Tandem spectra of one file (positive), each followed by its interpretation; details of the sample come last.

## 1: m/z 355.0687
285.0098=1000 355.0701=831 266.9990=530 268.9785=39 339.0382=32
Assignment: Likely siloxane background ion. Eluted at 1213 s.

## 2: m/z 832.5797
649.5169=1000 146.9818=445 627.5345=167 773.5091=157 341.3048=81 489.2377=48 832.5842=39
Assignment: Tentatively the lipid PC 38:4 (C46H84NO8P, [M+Na]+). Eluted at 1244 s.
Annotated peaks: 146.9818 C2H5NaO4P+; 341.3048 C21H41O3+; 489.2377 C25H39NaO6P+; 627.5345 C41H71O4+; 773.5091 C43H75NaO8P+ loss of C3H9N; 832.5842 precursor

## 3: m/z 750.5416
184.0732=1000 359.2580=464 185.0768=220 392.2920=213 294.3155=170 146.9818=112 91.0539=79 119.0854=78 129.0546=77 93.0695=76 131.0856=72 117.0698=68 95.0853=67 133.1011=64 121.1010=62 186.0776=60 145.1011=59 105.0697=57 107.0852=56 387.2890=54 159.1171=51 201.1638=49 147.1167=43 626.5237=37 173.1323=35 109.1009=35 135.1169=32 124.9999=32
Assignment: Tentative composition C43H77NO7P+. Eluted at 1245 s.
Annotated peaks: 91.0539 C7H7+; 93.0695 C7H9+; 95.0853 C7H11+; 105.0697 C8H9+; 107.0852 C8H11+; 117.0698 C9H9+; 119.0854 C9H11+; 121.1010 C9H13+; 129.0546 C6H9O3+; 131.0856 C10H11+; 133.1011 C10H13+; 145.1011 C11H13+; 147.1167 C11H15+; 159.1171 C12H15+; 184.0732 C5H15NO4P+; 201.1638 C15H21+; 294.3155 C20H40N+; 359.2580 C23H35O3+; 387.2890 C25H39O3+; 392.2920 C20H43NO4P+

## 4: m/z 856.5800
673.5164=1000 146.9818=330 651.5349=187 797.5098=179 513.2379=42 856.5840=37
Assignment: Tentatively the lipid PC 40:6 (C48H84NO8P, [M+Na]+). Eluted at 1207 s.
Annotated peaks: 146.9818 C2H5NaO4P+; 513.2379 C27H39NaO6P+; 651.5349 C43H71O4+; 797.5098 C45H75NaO8P+ loss of C3H9N; 856.5840 precursor

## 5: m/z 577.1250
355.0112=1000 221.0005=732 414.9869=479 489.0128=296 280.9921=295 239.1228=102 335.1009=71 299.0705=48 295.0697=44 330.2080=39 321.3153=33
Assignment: Likely siloxane background ion. A better scan would help confirm this. Eluted at 1215 s.

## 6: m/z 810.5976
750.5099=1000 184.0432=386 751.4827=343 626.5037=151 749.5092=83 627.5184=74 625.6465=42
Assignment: Tentative composition C46H85NO8P+. A better scan would help confirm this. Some main peaks are unassigned, so the spectrum may be mixed. Eluted at 1248 s.

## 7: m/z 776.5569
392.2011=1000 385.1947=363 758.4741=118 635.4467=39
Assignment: Tentative composition C45H79NO7P+. Eluted at 1288 s.

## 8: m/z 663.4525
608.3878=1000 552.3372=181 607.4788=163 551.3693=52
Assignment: Composition C42H64O4P+; not identified further. A better scan would help confirm this. Some main peaks are unassigned, so the spectrum may be mixed. Eluted at 1267 s.

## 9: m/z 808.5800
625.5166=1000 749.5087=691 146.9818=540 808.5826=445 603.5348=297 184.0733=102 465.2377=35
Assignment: Tentative composition C44H84NNaO8P+. Eluted at 1255 s.
Annotated peaks: 146.9818 C2H5NaO4P+; 603.5348 C39H71O4+; 749.5087 C41H75NaO8P+ loss of C3H9N; 808.5826 precursor

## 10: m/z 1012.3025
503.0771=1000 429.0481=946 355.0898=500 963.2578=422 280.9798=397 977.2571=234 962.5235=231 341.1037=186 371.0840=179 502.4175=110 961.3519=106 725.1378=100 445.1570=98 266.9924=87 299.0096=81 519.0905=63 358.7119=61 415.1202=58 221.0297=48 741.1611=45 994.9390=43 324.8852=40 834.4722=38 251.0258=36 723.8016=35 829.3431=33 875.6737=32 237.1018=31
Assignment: Likely siloxane background ion. A better scan would help confirm this. Eluted at 1287 s.

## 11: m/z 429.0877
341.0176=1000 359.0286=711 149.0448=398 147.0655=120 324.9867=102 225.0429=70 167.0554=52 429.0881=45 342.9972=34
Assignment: Likely siloxane background ion. Eluted at 1292 s.

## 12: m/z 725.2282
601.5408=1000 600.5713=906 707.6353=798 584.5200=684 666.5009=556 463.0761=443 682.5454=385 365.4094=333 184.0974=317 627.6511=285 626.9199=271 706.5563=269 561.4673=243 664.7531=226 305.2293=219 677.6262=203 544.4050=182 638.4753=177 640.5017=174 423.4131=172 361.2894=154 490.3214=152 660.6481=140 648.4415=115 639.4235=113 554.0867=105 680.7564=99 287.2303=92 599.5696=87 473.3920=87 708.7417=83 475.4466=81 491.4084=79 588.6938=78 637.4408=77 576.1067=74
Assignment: Tentative composition C33H41O18+. A better scan would help confirm this. Some main peaks are unassigned, so the spectrum may be mixed. Eluted at 1292 s.

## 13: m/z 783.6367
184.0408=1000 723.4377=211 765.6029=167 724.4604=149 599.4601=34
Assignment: Composition C45H88N2O6P+; not identified further. A better scan would help confirm this. Eluted at 1239 s.

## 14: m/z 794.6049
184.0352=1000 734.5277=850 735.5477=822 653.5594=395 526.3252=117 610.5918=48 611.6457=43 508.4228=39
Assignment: Tentative composition C46H85NO7P+. Eluted at 1292 s.

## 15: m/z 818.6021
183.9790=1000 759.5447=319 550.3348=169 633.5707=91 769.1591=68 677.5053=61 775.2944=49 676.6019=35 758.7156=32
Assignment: Tentatively the lipid PC O-40:7 (C48H84NO7P, [M+H]+). A better scan would help confirm this. Eluted at 1263 s.

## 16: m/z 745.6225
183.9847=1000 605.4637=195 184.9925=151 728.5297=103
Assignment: Tentative composition C42H86N2O6P+. A better scan would help confirm this. Some main peaks are unassigned, so the spectrum may be mixed. Eluted at 1274 s.

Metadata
Source: Homo sapiens
MS platform: LTQ Velos ETD
Method: LC-MS/MS lipidomics positive mode
Clinical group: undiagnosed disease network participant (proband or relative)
Material: blood plasma
Title: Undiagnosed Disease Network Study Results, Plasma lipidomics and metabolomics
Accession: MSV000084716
